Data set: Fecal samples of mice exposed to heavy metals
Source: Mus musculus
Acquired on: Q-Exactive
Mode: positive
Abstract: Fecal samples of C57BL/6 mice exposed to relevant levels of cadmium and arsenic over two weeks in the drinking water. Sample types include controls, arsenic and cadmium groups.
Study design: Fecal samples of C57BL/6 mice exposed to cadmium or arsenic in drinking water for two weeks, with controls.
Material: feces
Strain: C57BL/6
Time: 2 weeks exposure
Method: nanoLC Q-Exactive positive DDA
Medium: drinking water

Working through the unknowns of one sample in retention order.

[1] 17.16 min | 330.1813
81.071 (0.24) <C6H9+>
93.071 (0.10) <C7H9+>
95.086 (0.14) <C7H11+>
97.065 (0.10) <C6H9O+>
98.985 (0.22)
109.102 (0.09) <C8H13+>
125.096 (0.06) <C8H13O+>
177.030 (0.13) <C4H11NaO4P+>
185.133 (0.06)
233.091 (0.65) <C8H19NaO4P+ (loss of C6H11N)>
249.222 (0.10)
277.216 (0.11)
289.155 (1.00) <C12H27NaO4P+ (loss of C2H3N)>
295.226 (0.07)
-> Best ion formula, uncertain: C14H30NNaO4P+. Another ion of the same compound would help confirm this. Estimated probability 0.56.

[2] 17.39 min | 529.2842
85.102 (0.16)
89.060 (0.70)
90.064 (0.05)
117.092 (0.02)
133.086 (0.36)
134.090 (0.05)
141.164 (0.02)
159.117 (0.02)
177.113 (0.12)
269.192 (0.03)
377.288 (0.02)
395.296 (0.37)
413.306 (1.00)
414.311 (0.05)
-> Ion formula C27H45O8S+; adduct and structure open.

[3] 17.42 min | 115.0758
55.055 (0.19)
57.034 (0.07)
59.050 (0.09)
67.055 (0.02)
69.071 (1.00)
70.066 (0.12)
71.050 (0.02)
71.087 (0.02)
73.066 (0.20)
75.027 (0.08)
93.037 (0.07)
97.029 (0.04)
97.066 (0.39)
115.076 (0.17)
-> Neutral losses: H2O to 97.066, C2H2O to 73.066, CH2O2 to 69.071, C2H4O2 to 55.055. Fragments with one fitting formula: 97.066 C6H9O+, 73.066 C4H9O+, 70.066 C4H8N+, 69.071 C5H9+, 59.050 C3H7O+, 57.034 C3H5O+, 55.055 C4H7+. No formula scored well. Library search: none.

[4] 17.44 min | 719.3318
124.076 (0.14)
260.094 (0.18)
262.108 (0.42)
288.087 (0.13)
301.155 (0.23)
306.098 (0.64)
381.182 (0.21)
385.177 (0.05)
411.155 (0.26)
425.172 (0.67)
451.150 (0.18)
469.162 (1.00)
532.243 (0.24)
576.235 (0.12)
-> Candidate ion formulas, none certain: C39H51N4O5S2+, score 0.16. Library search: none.

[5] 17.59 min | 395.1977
71.086 (0.01)
81.071 (0.05) <C6H9+>
85.066 (0.01)
95.086 (0.04) <C7H11+>
109.102 (0.02)
121.102 (0.01)
123.081 (0.01)
124.076 (0.02)
147.117 (0.01)
271.121 (1.00) <C16H17NO3+•>
272.129 (0.26) <C16H18NO3+>
278.220 (0.01)
313.179 (0.02)
395.197 (0.15) <precursor>
-> Best ion formula, uncertain: C23H27N2O4+. Estimated probability 0.81.

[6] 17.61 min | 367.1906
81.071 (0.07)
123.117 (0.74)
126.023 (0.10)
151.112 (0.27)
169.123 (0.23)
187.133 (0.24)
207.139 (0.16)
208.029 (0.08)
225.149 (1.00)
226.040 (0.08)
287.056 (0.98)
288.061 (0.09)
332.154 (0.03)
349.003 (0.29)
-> Fragments with one fitting formula: 169.123 C10H17O2+, 123.117 C9H15+, 81.071 C6H9+. No formula scored well. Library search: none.

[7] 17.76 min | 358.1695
81.071 (0.35) <C6H9+>
95.086 (0.47) <C7H11+>
105.071 (0.36) <C8H9+>
121.102 (0.32) <C9H13+>
126.022 (0.78) <C2H8NO3S+>
131.086 (0.36) <C10H11+>
133.101 (0.36) <C10H13+>
145.101 (0.45) <C11H13+>
159.117 (0.34) <C12H15+>
187.149 (1.00) <C14H19+>
205.159 (0.52) <C14H21O+>
215.144 (0.46) <C15H19O+>
233.154 (0.49) <C15H21O2+>
258.080 (0.40) <C11H16NO4S+>
-> Best ion formula, uncertain: C17H28NO5S+. Estimated probability 0.65.

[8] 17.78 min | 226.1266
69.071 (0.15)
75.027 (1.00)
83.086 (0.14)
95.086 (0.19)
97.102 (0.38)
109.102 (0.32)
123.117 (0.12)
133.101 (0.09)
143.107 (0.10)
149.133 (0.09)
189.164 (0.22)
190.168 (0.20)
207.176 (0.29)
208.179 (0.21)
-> Candidate ion formulas, none certain: C12H20NOS+, score 0.55. Top candidate: [M+H]+ of C12H19NOS. Under C12H20NOS+: fragments: 149.133 C11H17+, 133.101 C10H13+, 123.117 C9H15+, 109.102 C8H13+, 97.102 C7H13+, 95.086 C7H11+, 83.086 C6H11+, 75.027 C3H7S+, 69.071 C5H9+. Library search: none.

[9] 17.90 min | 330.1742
81.071 (0.24) <C6H9+>
95.086 (0.33) <C7H11+>
107.086 (1.00) <C8H11+>
109.102 (0.29) <C8H13+>
121.102 (0.45) <C9H13+>
126.022 (0.32) <C2H8NO3S+>
147.117 (0.22) <C11H15+>
149.096 (0.24) <C10H13O+>
149.133 (0.97) <C11H17+>
163.112 (0.20) <C11H15O+>
177.164 (0.29) <C13H21+>
187.148 (0.32) <C14H19+>
205.160 (0.51) <C14H21O+>
208.064 (0.22) <C7H14NO4S+>
-> Ion formula C16H28NO4S+; adduct and structure open. This scan alone may not settle the call. Estimated probability 0.93.

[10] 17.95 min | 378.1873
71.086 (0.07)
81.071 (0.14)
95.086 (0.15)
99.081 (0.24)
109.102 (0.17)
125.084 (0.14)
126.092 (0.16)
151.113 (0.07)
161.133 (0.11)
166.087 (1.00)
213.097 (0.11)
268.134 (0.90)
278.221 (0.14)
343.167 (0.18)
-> Fragments with one fitting formula: 161.133 C12H17+, 151.113 C10H15O+, 126.092 C7H12NO+, 109.102 C8H13+, 99.081 C6H11O+, 95.086 C7H11+, 81.071 C6H9+, 71.086 C5H11+. No formula scored well. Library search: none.

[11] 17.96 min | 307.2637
69.071 (0.09) <C5H9+>
81.071 (0.09) <C6H9+>
83.086 (0.08) <C6H11+>
93.070 (0.08) <C7H9+>
95.050 (0.07) <C6H7O+>
95.086 (0.22) <C7H11+>
97.102 (0.19) <C7H13+>
109.102 (0.22) <C8H13+>
121.102 (0.17) <C9H13+>
135.118 (0.15) <C10H15+>
159.081 (0.07)
217.163 (1.00)
247.243 (0.23) <C18H31+ (loss of C2H4O2)>
289.181 (0.09)
-> Ion formula C20H35O2+; adduct and structure open. Estimated probability 1.00.

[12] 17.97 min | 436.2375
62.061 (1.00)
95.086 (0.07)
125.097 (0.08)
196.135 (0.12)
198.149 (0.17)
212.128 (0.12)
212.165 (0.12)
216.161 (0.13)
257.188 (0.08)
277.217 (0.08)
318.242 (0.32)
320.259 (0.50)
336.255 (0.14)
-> Fragments with one fitting formula: 125.097 C8H13O+, 95.086 C7H11+, 62.061 C2H8NO+. No formula scored well. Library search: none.

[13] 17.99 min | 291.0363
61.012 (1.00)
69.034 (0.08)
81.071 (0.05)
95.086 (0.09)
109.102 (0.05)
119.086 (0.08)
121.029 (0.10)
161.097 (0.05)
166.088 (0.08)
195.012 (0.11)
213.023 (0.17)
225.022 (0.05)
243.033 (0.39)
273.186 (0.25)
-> Neutral losses: CH4S to 243.033. Candidate ion formulas, none certain: C11H15O5S2+, score 0.71. Top candidate: [M+H]+ of C11H14O5S2. Under C11H15O5S2+: peaks explained: 243.033 C10H11O5S+, 225.022 C10H9O4S+, 213.023 C9H9O4S+, 195.012 C9H7O3S+, 121.029 C7H5O2+, 119.086 C9H11+, 109.102 C8H13+, 95.086 C7H11+, 81.071 C6H9+, 69.034 C4H5O+, 61.012 C2H5S+. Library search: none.

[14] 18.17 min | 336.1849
57.034 (0.07) <C3H5O+>
62.061 (0.05) <C2H8NO+>
67.055 (0.05) <C5H7+>
69.071 (0.09) <C5H9+>
81.071 (0.22) <C6H9+>
83.086 (0.06) <C6H11+>
95.086 (0.47) <C7H11+>
109.102 (0.56) <C8H13+>
111.117 (0.05) <C8H15+>
123.117 (0.20) <C9H15+>
126.022 (0.18) <C2H8NO3S+>
126.038 (0.21) <C6H8NS+>
165.164 (0.72) <C12H21+>
183.175 (1.00) <C12H23O+>
-> Best ion formula, uncertain: C15H30NO5S+. Estimated probability 0.74.

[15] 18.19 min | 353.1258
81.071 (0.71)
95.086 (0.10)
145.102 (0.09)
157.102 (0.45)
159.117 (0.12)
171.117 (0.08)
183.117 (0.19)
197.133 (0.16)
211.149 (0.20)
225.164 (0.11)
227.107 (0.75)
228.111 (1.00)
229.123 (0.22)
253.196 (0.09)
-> Fragments with one fitting formula: 171.117 C13H15+, 159.117 C12H15+, 157.102 C12H13+, 145.102 C11H13+, 95.086 C7H11+, 81.071 C6H9+. No formula scored well. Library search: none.

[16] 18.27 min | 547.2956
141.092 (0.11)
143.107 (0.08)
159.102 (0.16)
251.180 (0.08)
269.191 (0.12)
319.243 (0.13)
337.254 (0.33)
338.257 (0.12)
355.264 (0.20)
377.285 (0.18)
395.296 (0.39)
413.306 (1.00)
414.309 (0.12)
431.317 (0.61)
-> C27H47O9S+; most likely C27H46O9S as [M+H]+. No structure assigned.

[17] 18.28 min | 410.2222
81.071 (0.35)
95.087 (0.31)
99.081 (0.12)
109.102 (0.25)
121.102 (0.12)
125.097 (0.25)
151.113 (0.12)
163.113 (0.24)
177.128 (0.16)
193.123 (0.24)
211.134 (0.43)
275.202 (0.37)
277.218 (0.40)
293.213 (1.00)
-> Fragments with one fitting formula: 163.113 C11H15O+, 151.113 C10H15O+, 125.097 C8H13O+, 121.102 C9H13+, 109.102 C8H13+, 99.081 C6H11O+, 95.087 C7H11+, 81.071 C6H9+. No formula scored well. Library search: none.

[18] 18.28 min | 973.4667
209.133 (0.17) <C16H17+>
227.144 (0.03)
245.155 (0.03)
247.171 (0.03)
315.213 (0.07) <C24H27+>
333.223 (0.23) <C24H29O+>
337.255 (0.08) <C24H33O+>
351.233 (0.40) <C24H31O2+>
355.264 (0.54) <C24H35O2+>
369.243 (0.93) <C24H33O3+>
373.274 (0.40) <C24H37O3+>
387.254 (0.33) <C24H35O4+>
405.265 (1.00)
406.269 (0.03)
-> Best ion formula, uncertain: C48H77O16S2+. Another ion of the same compound would help confirm this. Estimated probability 0.55.

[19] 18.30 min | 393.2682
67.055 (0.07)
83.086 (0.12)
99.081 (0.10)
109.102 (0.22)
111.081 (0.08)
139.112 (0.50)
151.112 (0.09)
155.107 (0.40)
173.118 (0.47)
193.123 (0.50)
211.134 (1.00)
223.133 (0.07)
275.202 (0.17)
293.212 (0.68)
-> Candidate ion formulas, none certain: C20H41O5S+, score 0.80. Top candidate: [M+H]+ of C20H40O5S. Under C20H41O5S+: main product ions: 293.212 C18H29O3+, 275.202 C18H27O2+, 211.134 C12H19O3+, 193.123 C12H17O2+, 173.118 C9H17O3+, 155.107 C9H15O2+, 151.112 C10H15O+, 139.112 C9H15O+, 111.081 C7H11O+, 109.102 C8H13+, 99.081 C6H11O+, 83.086 C6H11+, 67.055 C5H7+. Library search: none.

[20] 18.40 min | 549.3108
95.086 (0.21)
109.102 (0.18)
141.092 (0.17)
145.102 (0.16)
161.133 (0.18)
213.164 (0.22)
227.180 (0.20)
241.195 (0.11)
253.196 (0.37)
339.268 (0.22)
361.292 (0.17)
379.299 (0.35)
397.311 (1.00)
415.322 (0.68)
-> Fragments with one fitting formula: 161.133 C12H17+, 145.102 C11H13+, 109.102 C8H13+, 95.086 C7H11+. No formula scored well. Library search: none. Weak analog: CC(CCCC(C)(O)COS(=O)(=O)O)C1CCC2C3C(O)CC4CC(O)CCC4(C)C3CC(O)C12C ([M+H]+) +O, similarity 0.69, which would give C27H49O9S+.

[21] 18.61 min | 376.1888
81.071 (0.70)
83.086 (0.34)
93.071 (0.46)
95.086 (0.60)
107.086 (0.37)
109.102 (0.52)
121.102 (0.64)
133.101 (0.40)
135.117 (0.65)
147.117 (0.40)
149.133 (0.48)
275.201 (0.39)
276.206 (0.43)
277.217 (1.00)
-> Fragments with one fitting formula: 149.133 C11H17+, 147.117 C11H15+, 135.117 C10H15+, 133.101 C10H13+, 121.102 C9H13+, 109.102 C8H13+, 107.086 C8H11+, 95.086 C7H11+, 93.071 C7H9+, 83.086 C6H11+, 81.071 C6H9+. No formula scored well. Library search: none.

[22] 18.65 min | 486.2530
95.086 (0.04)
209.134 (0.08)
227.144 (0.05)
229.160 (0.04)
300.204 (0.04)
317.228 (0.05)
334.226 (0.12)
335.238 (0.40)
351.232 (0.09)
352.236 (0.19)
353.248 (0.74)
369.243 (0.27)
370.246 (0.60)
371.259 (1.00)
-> Best ion formula, uncertain: C24H40NO7S+. Another ion of the same compound would help confirm this.

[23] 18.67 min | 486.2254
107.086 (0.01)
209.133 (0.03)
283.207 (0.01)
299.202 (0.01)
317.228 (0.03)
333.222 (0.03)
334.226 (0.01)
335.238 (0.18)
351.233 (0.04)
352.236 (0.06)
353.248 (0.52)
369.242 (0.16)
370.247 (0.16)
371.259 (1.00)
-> Best ion formula, uncertain: C24H37O8S+. The selected precursor is its M+1 isotope peak.

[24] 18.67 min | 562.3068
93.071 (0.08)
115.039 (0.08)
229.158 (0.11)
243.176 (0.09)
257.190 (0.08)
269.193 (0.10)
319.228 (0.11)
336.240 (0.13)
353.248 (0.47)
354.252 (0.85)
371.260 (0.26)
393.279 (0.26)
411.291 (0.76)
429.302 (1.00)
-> Fragments with one fitting formula: 115.039 C5H7O3+, 93.071 C7H9+. No formula scored well. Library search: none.

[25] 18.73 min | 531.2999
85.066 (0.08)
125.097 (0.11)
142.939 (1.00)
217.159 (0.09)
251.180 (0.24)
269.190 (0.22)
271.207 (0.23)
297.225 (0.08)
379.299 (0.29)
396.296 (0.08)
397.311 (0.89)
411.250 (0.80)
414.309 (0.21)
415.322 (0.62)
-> Best ion formula, uncertain: C27H47O8S+.

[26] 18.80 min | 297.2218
57.071 (0.26) <C4H9+>
71.086 (0.46) <C5H11+>
81.034 (0.26) <C5H5O+>
81.071 (0.62) <C6H9+>
83.050 (0.22) <C5H7O+>
83.086 (0.74) <C6H11+>
95.086 (1.00) <C7H11+>
97.102 (0.60) <C7H13+>
109.102 (0.53) <C8H13+>
123.117 (0.26) <C9H15+>
145.101 (0.22) <C11H13+>
279.141 (0.40)
279.235 (0.26)
281.052 (0.24)
-> Best ion formula, uncertain: C21H29O+. Estimated probability 0.81.

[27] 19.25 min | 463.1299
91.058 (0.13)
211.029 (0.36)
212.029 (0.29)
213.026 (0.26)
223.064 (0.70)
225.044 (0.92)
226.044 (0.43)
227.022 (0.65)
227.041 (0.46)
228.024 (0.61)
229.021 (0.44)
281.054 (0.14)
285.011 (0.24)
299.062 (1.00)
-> No formula scored well. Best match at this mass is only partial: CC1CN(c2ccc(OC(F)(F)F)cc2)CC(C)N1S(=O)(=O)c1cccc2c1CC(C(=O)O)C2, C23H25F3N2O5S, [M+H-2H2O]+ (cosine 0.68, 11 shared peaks).

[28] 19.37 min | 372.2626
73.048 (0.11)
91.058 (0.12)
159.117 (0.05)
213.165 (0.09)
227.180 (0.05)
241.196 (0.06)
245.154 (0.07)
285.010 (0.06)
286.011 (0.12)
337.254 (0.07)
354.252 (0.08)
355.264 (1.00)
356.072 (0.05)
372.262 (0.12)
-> Best ion formula, uncertain: C24H35O3+. The selected precursor is its M+1 isotope peak.

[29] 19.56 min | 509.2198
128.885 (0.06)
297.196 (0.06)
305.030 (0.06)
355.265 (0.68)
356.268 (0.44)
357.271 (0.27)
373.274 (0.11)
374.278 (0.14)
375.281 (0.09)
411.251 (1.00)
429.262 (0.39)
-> Best ion formula, uncertain: C24H38NaO8S+. Another ion of the same compound would help confirm this.
